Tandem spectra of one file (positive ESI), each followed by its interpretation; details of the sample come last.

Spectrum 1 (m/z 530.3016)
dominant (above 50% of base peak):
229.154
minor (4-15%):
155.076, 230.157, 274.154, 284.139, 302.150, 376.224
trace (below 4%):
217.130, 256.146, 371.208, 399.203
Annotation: Tentatively CCC(C)C(NC(=O)C1CCCN1C(=O)CNC(=O)C1CCCN1C(=O)C(N)Cc1ccccc1)C(=O)O or a related isomer (C27H39N5O6, [M+H]+). (p = 0.52). Eluted at 1.3 min.
Possible structures for C27H39N5O6 [M+H]+ (probability): CCC(C)C(NC(=O)C1CCCN1C(=O)CNC(=O)C1CCCN1C(=O)C(N)Cc1ccccc1)C(=O)O 0.36; CC(C)CC(NC(=O)C1CCCN1C(=O)CNC(=O)C1CCCN1C(=O)C(N)Cc1ccccc1)C(=O)O (in silico) 0.08; CCC(C)C(NC(=O)C1CCCN1C(=O)C(Cc1ccccc1)NC(=O)C1CCCN1C(=O)CN)C(=O)O 0.04; other 0.52
Assigned peaks: 229.154: C11H21N2O3+; 284.139: C16H18N3O2+; 302.150: C16H20N3O3+

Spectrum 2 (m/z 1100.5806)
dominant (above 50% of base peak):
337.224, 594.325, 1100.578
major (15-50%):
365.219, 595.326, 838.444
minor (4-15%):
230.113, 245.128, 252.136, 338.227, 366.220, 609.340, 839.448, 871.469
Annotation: Composition C55H78N11O13+; not identified further. (p = 0.98). Eluted at 1.3 min.

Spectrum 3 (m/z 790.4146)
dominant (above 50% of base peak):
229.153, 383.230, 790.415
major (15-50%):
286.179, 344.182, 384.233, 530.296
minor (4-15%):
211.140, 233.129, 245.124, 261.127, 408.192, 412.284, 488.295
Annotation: Tentatively CCC(C)C(NC(=O)C1CCCN1C(=O)CNC(=O)C1CCCN1C(=O)C(Cc1ccccc1)NC(=O)C1CCCN1C(=O)C(N)Cc1ccc(O)cc1)C(=O)O or a related isomer (C41H55N7O9, [M+H]+). (p = 0.57). Eluted at 1.4 min.
Possible structures for C41H55N7O9 [M+H]+ (probability): CCC(C)C(NC(=O)C1CCCN1C(=O)CNC(=O)C1CCCN1C(=O)C(Cc1ccccc1)NC(=O)C1CCCN1C(=O)C(N)Cc1ccc(O)cc1)C(=O)O 0.57; CC(C)CC(NC(=O)C1CCCN1C(=O)CNC(=O)C1CCCN1C(=O)C(Cc1ccccc1)NC(=O)C1CCCN1C(=O)C(N)Cc1ccc(O)cc1)C(=O)O (in silico) 0.03; other 0.40
Assigned peaks: 211.140: C6H19N4O4+; 233.129: C13H17N2O2+; 245.124: C9H17N4O4+; 261.127: C19H17O+; 790.415: precursor

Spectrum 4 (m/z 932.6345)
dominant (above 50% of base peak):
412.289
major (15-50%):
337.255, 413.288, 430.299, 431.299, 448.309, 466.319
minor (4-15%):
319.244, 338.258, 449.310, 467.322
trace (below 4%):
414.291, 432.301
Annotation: Ion formula probably C52H87N2O12+. What was isolated is the M+1 isotope of that ion. (p = 0.84). Eluted at 1.5 min.

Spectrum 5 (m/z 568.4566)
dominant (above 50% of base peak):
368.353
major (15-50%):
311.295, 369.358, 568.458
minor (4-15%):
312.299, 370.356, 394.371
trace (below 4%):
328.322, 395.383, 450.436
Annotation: C33H62NO6+; most likely C33H61NO6 as [M+H]+. No structure assigned. (p = 0.84). Eluted at 4.1 min.
Possible structures for C33H61NO6 [M+H]+ (probability): CCCCCCCCCCCCCCCCCC(=O)OCCN1C(C)(C)CC(OC(=O)CCC(=O)O)CC1(C)C (in silico) 0.21; other 0.79
Assigned peaks: 311.295: C20H39O2+; 368.353: C23H46NO2+; 394.371: C25H48NO2+; 568.458: precursor

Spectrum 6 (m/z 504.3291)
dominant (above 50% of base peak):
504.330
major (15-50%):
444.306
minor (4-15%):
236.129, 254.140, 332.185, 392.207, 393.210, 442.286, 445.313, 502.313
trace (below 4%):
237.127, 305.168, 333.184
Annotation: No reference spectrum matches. Candidate ion formulas, none certain: C24H46N3O8+, score 0.10. Neutral losses: C2H4O2 to 444.306. Eluted at 4.6 min.

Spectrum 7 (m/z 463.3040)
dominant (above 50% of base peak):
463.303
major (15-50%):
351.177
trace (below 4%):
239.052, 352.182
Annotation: Ion formula probably C25H44NaO6+. (p = 0.71). Eluted at 4.8 min.
Assigned peaks: 239.052: C9H12NaO6+; 351.177: C17H28NaO6+; 463.303: precursor

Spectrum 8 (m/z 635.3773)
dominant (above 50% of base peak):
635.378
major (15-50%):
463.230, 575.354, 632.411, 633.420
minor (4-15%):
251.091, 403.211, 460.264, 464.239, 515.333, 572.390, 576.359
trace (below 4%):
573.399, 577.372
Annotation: C33H56NaO10+; most likely C33H56O10 as [M+Na]+. No structure assigned. (p = 0.81). Eluted at 4.8 min.
Assigned peaks: 403.211: C21H32NaO6+; 463.230: C23H36NaO8+; 575.354: C31H52NaO8+ (loss of C2H4O2); 635.378: precursor

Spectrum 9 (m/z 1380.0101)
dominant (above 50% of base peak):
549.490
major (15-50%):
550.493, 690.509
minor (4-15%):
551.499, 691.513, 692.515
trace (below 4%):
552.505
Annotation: Ion formula probably C74H145N2O16P2+. This ion alone may not settle the call. Some main peaks are unassigned, so the spectrum may be mixed. Eluted at 5.2 min.

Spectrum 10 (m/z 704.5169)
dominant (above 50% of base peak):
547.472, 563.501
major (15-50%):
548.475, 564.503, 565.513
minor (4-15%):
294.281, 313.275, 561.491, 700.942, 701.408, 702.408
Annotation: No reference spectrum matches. Candidate ion formulas, none certain: C38H75NO8P+, score 0.10. Eluted at 5.3 min.

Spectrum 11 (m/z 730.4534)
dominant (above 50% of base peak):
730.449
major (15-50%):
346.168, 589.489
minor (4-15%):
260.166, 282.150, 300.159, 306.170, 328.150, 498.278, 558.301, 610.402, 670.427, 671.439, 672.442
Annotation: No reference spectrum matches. Candidate ion formulas, none certain: C41H64NO10+, score 0.15; C39H65NNaO10+, score 0.12. Neutral losses: C2H4O2 to 670.427. Eluted at 5.6 min.

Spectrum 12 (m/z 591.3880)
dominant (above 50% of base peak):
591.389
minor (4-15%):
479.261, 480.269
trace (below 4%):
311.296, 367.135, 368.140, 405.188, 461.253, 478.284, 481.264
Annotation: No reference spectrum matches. Candidate ion formulas, none certain: C41H51O3+, score 0.10. Eluted at 5.6 min.

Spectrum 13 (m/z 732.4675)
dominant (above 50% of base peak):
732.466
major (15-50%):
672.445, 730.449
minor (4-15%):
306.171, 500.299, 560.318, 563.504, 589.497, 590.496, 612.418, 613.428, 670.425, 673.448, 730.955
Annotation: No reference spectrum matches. Candidate ion formulas, none certain: C39H67NNaO10+, score 0.10. Neutral losses: C2H4O2 to 672.445. Eluted at 5.7 min.

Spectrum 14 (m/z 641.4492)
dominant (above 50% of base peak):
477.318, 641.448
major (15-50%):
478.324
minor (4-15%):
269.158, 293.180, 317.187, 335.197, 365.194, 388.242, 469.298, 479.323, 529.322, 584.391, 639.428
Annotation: Ion formula probably C36H62N2NaO6+. This ion alone may not settle the call. (p = 0.73). Eluted at 5.8 min.
Assigned peaks: 388.242: C21H35NNaO4+; 529.322: C28H46N2NaO6+; 584.391: C33H55NNaO6+ (loss of C3H7N); 641.448: precursor

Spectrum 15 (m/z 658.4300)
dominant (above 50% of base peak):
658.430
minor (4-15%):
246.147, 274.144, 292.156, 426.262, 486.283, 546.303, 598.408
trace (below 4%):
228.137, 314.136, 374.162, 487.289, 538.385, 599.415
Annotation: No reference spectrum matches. Candidate ion formulas, none certain: C38H60NO8+, score 0.11. Neutral losses: C2H4O2 to 598.408. Eluted at 5.9 min.

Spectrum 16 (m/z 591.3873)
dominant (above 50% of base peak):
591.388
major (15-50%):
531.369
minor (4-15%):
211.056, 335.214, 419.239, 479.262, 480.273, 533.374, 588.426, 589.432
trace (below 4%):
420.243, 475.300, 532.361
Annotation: Ion formula probably C32H56NaO8+. The call may need more than this one scan. (p = 0.52). Eluted at 6.3 min.
Assigned peaks: 419.239: C22H36NaO6+; 475.300: C26H44NaO6+; 479.262: C24H40NaO8+; 591.388: precursor

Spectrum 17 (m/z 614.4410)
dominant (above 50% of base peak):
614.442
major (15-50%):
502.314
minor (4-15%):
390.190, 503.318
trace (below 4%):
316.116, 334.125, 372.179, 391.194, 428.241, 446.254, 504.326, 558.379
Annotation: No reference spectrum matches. Candidate ion formulas, none certain: C30H65NO9P+, score 0.14. Eluted at 6.5 min.

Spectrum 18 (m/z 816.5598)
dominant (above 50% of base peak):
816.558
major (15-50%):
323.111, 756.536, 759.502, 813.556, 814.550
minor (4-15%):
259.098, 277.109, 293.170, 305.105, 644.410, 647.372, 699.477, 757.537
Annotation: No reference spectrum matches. Formula: undetermined. Neutral losses: C2H4O2 to 756.536. Eluted at 6.6 min.

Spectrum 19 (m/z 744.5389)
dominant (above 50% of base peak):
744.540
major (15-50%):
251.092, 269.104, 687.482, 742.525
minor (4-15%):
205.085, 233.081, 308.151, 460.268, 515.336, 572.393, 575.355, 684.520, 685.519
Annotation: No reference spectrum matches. Candidate ion formulas, none certain: C44H74NO8+, score 0.11. Neutral losses: C2H4O2 to 684.520. Eluted at 6.9 min.

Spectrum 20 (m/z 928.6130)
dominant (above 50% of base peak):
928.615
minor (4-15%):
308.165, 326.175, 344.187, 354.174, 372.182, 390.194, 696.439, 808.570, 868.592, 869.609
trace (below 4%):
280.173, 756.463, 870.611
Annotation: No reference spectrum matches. Formula: undetermined. Neutral losses: C2H4O2 to 868.592. Eluted at 6.9 min.

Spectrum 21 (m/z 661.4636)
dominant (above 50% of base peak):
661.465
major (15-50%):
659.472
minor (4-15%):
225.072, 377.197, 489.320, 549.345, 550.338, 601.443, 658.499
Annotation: Ion formula probably C37H66NaO8+. This scan alone may not settle the call. Eluted at 7.1 min.

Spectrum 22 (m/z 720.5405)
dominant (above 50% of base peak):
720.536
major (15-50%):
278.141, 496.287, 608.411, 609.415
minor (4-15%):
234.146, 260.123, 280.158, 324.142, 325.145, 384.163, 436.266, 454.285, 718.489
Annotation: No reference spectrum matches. Candidate ion formulas, none certain: C40H75NNaO8+, score 0.09. Eluted at 7.3 min.

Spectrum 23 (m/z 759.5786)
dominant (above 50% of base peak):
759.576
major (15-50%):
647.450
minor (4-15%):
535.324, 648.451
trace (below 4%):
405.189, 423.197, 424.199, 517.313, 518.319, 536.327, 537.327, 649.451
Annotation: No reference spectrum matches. Candidate ion formulas, none certain: C44H80NaO8+, score 0.18. Eluted at 9.4 min.

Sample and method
Organism: Pseudomonas fluorescens
Acquired on: micrOTOF-Q II
Study design: Extracts from many Pseudomonas fluorescens isolates from wheat were profiled by mass spectrometry to survey specialized metabolites. The runs are individual isolates with no experimental intervention.
Run details: method: micrOTOF-Q II; material: bacterial culture extract
Dataset: 370 UK Pseudomonas
